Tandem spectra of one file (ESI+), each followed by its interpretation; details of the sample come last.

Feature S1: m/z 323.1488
ion at 95.050, 34 = C6H7O+
ion at 109.065, 48 = C7H9O+
ion at 127.075, 37 = C7H11O2+
ion at 145.101, 35
ion at 151.075, 36 = C9H11O2+
ion at 157.101, 38 = C12H13+
ion at 159.117, 39 = C12H15+
ion at 199.112, 33 = C14H15O+
ion at 203.107, 45 = C13H15O2+
ion at 217.122, 52 = C14H17O2+
ion at 231.102, 46 = C14H15O3+
ion at 245.117, 54 = C15H17O3+
ion at 263.128, 43 = C15H19O4+
ion at 265.143, 52 = C15H21O4+
ion at 291.123, 40 = C16H19O5+
ion at 305.138, 36
ion at 305.175, 46
ion at 323.148, 100 = precursor
Assignment: Ion C17H23O6+, likely [M+H]+ of C17H22O6; structure open. Eluted at 7.6 min.

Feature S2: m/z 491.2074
ion at 84.081, 4 = C5H10N+
ion at 86.097, 100 = C5H12N+
ion at 117.139, 21 = C6H17N2+
ion at 128.062, 5
ion at 129.070, 8 = C10H9+
ion at 143.086, 24 = C11H11+
ion at 146.976, 4
ion at 154.086, 17 = C8H12NO2+
ion at 165.046, 13 = C10H10Cl+
ion at 179.062, 8 = C11H12Cl+
ion at 185.128, 63 = C9H17N2O2+
ion at 186.112, 13 = C9H16NO3+
ion at 203.107, 4 = C13H15O2+
ion at 217.155, 35 = C10H21N2O3+
ion at 360.149, 5
ion at 391.191, 13 = C22H30ClNO3+•
ion at 459.181, 18
ion at 491.207, 46 = precursor
Assignment: Best ion formula, uncertain: C23H37Cl2N2O5+. Eluted at 7.6 min.

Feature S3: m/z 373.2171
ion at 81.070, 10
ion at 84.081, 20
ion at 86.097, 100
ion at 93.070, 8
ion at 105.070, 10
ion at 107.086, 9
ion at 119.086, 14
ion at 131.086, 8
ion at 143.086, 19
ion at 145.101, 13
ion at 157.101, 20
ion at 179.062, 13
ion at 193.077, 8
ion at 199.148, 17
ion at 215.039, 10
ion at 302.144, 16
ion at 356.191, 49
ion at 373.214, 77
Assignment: By mass alone: 157.101 C12H13+, 143.086 C11H11+, 131.086 C10H11+, 119.086 C9H11+, 107.086 C8H11+, 105.070 C8H9+, 93.070 C7H9+, 86.097 C5H12N+, 84.081 C5H10N+, 81.070 C6H9+. No confident formula. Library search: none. Eluted at 7.6 min.

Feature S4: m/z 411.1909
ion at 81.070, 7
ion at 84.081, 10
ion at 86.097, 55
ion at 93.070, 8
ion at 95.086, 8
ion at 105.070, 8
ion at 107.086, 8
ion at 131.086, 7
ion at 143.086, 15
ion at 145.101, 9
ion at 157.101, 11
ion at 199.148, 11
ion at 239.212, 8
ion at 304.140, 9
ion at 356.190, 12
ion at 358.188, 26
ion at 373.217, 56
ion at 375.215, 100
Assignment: Losses from the precursor: HCl to 375.215. By mass alone: 143.086 C11H11+, 131.086 C10H11+, 107.086 C8H11+, 105.070 C8H9+, 95.086 C7H11+, 93.070 C7H9+, 86.097 C5H12N+, 84.081 C5H10N+, 81.070 C6H9+. No confident formula. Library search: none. Eluted at 7.6 min.

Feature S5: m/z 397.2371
ion at 105.070, 6 = C8H9+
ion at 119.086, 9 = C9H11+
ion at 131.086, 8 = C10H11+
ion at 133.101, 7
ion at 143.086, 6 = C11H11+
ion at 145.101, 11
ion at 147.080, 7 = C10H11O+
ion at 151.075, 14 = C9H11O2+
ion at 159.080, 10 = C11H11O+
ion at 161.096, 6 = C11H13O+
ion at 165.091, 8 = C10H13O2+
ion at 171.117, 19 = C13H15+
ion at 177.091, 6 = C11H13O2+
ion at 189.127, 6 = C13H17O+
ion at 199.112, 12 = C14H15O+
ion at 217.122, 8 = C14H17O2+
ion at 242.130, 6
ion at 397.237, 100 = precursor
Assignment: Ion C25H33O4+, likely [M+H]+ of C25H32O4; structure open. Class: Prenol lipids. Eluted at 7.6 min.

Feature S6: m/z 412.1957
ion at 157.101, 42 = C12H13+
ion at 181.122, 91 = C11H17O2+
ion at 217.122, 46 = C14H17O2+
ion at 241.122, 42
ion at 259.133, 56 = C16H19O3+
ion at 269.117, 42 = C17H17O3+
ion at 273.149, 48 = C17H21O3+
ion at 287.128, 61 = C17H19O4+
ion at 301.144, 65 = C18H21O4+
ion at 305.138, 53 = C17H21O5+
ion at 319.154, 100 = C18H23O5+
ion at 333.170, 48 = C19H25O5+
ion at 337.165, 46 = C18H25O6+
ion at 347.149, 85
ion at 361.164, 47
ion at 365.160, 93 = C19H25O7+
ion at 379.175, 100
ion at 397.187, 48
Assignment: Ion C20H30NO8+, likely [M+NH4]+ of C20H26O8; structure open. A better scan would help confirm this. Eluted at 7.7 min.

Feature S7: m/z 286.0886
ion at 182.050, 14 = C6H8N5S+
ion at 194.050, 56
ion at 237.112, 2
ion at 248.097, 3
ion at 250.112, 100 = C11H16N5S+
Assignment: Ion C11H17ClN5S+, likely [M+H]+ of C11H16ClN5S; structure open. Eluted at 7.7 min.

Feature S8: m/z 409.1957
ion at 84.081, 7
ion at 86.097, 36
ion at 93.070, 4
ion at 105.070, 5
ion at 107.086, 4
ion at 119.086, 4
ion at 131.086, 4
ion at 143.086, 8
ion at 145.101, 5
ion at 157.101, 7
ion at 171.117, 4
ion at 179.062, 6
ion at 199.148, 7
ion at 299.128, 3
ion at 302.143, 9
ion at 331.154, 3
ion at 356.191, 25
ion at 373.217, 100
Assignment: By mass alone: 143.086 C11H11+, 86.097 C5H12N+, 84.081 C5H10N+. No confident formula. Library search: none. Eluted at 7.6 min.

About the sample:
Source given for the study: environmental samples
Instrument: Q Exactive
Preparation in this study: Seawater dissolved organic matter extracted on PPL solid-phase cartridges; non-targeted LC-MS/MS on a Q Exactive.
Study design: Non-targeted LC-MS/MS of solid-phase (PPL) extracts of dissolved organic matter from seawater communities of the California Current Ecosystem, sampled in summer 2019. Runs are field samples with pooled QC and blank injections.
Extract: PPL solid-phase extraction
Setting: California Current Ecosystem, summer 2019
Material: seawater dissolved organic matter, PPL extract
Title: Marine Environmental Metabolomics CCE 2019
